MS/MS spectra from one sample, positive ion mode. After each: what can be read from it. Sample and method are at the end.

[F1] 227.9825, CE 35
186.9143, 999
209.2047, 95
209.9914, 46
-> Likely inorganic or metal-containing ion. A better scan would help confirm this. Retention time: 8.7 min.

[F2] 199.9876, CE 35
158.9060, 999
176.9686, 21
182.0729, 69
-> Likely inorganic or metal-containing ion. Retention time: 8.6 min.

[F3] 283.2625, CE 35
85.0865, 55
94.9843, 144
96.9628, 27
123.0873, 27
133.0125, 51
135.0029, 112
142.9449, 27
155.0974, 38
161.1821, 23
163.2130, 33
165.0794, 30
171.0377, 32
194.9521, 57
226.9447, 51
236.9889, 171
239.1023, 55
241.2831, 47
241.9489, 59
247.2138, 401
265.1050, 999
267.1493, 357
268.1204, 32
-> Ion formula probably C18H35O2+. A better scan would help confirm this. Some main peaks are unassigned, so the spectrum may be mixed. Retention time: 8.6 min.

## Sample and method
Listed for the study as a whole: Petroselinum crispum, blank sample
Mass spectrometer: LTQ-FT (Thermo Fisher Scientific)
Sample metadata: organism: Petroselinum crispum; treatment: cultivation shelf grown, 34S labeled; tissue: shoot; cultivar: Paramount
Project: LC-MS analysis of parsley
